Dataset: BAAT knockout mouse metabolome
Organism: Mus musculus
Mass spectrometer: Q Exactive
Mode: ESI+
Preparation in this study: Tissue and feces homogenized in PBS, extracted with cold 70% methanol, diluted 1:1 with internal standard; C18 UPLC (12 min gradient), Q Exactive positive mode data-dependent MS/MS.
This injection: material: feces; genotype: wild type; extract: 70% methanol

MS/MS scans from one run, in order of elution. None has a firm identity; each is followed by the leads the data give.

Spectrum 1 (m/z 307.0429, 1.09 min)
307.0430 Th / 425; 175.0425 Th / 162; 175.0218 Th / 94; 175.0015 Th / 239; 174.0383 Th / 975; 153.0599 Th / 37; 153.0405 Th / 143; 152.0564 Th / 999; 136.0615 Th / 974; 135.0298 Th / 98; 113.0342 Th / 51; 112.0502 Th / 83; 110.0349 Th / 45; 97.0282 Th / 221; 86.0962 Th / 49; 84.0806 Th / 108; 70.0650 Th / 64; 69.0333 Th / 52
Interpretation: Tentative composition C10H12KN4O5+. Another ion of the same compound would help confirm this.

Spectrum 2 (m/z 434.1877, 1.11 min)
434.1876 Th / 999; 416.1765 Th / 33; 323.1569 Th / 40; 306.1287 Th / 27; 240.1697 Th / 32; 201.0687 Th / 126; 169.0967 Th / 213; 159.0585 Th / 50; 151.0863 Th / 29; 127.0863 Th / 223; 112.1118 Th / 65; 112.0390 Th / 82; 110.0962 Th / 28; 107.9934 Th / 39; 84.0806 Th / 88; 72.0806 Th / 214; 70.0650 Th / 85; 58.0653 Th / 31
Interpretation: Ion C17H32N5O4S2+, likely [M+H]+ of C17H31N5O4S2; structure open. Class: Carboxylic acids and derivatives. Estimated probability 0.85.
Peaks: m/z 434.1876 C17H32N5O4S2+ precursor | m/z 416.1765 C17H30N5O3S2+ (H2O lost) | m/z 323.1569 C12H27N4O2S2+ | m/z 306.1287 C12H24N3O2S2+ | m/z 240.1697 C12H22N3O2+ | m/z 169.0967 C8H13N2O2+ | m/z 159.0585 C6H11N2OS+ | m/z 151.0863 C8H11N2O+ | m/z 127.0863 C6H11N2O+ | m/z 112.1118 C7H14N+ | m/z 112.0390 C5H6NO2+ | m/z 110.0962 C7H12N+ | m/z 107.9934 C2H6NS2+ | m/z 84.0806 C5H10N+ | m/z 72.0806 C4H10N+ | m/z 70.0650 C4H8N+ | m/z 58.0653 C3H8N+

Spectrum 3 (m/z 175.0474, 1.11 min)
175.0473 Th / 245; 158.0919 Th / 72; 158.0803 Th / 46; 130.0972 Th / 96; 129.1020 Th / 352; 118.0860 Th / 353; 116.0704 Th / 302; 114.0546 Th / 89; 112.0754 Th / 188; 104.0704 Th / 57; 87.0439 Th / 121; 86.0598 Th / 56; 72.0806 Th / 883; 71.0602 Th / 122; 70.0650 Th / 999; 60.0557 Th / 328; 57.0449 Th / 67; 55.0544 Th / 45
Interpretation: Composition C7H8N2NaO2+; not identified further. Another ion of the same compound would help confirm this.
